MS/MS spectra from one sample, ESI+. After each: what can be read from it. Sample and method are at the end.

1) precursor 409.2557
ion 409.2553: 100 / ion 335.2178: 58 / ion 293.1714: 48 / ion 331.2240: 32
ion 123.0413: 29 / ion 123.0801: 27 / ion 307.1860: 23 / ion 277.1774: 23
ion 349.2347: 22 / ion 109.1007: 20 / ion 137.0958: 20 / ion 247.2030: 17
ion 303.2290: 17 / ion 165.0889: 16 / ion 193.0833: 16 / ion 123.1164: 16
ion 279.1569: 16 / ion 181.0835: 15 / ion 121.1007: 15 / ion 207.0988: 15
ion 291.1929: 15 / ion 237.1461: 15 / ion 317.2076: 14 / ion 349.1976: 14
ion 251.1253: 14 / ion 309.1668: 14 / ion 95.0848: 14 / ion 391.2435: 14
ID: Likely formula C21H38O6 ([M+Na]+, ion C21H38NaO6+). tR 522 s.
Annotated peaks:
- 409.2553 = C21H38NaO6+ (precursor)
- 391.2435 = C21H36NaO5+
- 349.2347 = C19H34NaO4+
- 349.1976 = C18H30NaO5+
- 335.2178 = C18H32NaO4+
- 317.2076 = C18H30NaO3+
- 309.1668 = C15H26NaO5+
- 307.1860 = C16H28NaO4+
- 293.1714 = C15H26NaO4+
- 279.1569 = C14H24NaO4+
- 277.1774 = C15H26NaO3+
- 251.1253 = C12H20NaO4+
- 247.2030 = C15H28NaO+
- 207.0988 = C10H16NaO3+
- 193.0833 = C9H14NaO3+
- 181.0835 = C8H14NaO3+
- 165.0889 = C8H14NaO2+
- 137.0958 = C9H13O+
- 123.1164 = C9H15+
- 121.1007 = C9H13+
- 109.1007 = C8H13+
- 95.0848 = C7H11+
Candidates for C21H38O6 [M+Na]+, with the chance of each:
- 6-deoxyerythronolide B, CCC1OC(=O)C(C)C(O)C(C)C(O)C(C)CC(C)C(=O)C(C)C(O)C1C: 0.14
- none of these: 0.86

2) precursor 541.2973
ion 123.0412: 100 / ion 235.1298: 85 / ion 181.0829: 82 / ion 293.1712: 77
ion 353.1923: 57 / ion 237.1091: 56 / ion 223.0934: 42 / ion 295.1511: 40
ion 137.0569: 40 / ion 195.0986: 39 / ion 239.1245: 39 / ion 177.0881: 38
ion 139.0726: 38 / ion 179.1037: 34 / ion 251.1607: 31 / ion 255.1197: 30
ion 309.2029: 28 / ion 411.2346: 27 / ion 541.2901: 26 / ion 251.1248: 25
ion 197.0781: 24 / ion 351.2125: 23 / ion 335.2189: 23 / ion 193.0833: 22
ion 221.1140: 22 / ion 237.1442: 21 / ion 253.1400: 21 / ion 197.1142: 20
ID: Likely formula C26H46O10 ([M+Na]+, ion C26H46NaO10+). tR 522 s.
Annotated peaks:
- 351.2125 = C18H32NaO5+
- 293.1712 = C15H26NaO4+
- 255.1197 = C11H20NaO5+
- 253.1400 = C12H22NaO4+
- 251.1607 = C13H24NaO3+
- 251.1248 = C12H20NaO4+
- 239.1245 = C11H20NaO4+
- 237.1442 = C12H22NaO3+
- 237.1091 = C11H18NaO4+
- 235.1298 = C12H20NaO3+
- 223.0934 = C10H16NaO4+
- 221.1140 = C11H18NaO3+
- 197.1142 = C9H18NaO3+
- 197.0781 = C8H14NaO4+
- 195.0986 = C9H16NaO3+
- 193.0833 = C9H14NaO3+
- 181.0829 = C8H14NaO3+
- 179.1037 = C9H16NaO2+
- 177.0881 = C9H14NaO2+
- 139.0726 = C6H12NaO2+
- 137.0569 = C6H10NaO2+

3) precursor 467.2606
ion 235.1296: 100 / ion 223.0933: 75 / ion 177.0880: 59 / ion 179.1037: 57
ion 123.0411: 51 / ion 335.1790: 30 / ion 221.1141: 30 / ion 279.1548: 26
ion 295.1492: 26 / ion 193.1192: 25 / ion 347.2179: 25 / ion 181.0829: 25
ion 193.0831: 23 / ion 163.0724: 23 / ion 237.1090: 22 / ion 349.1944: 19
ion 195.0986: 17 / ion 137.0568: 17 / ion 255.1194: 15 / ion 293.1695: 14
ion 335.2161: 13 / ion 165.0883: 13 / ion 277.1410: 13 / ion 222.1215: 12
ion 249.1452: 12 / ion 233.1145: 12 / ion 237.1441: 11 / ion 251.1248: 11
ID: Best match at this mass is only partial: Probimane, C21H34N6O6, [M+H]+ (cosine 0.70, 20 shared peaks). No formula scored well. Losses from the precursor: C5H8O4 to 335.2161. tR 518 s.

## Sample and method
Instrument: LTQ Orbitrap Elite
Run type: standard
Material: sea spray aerosol on filter
Data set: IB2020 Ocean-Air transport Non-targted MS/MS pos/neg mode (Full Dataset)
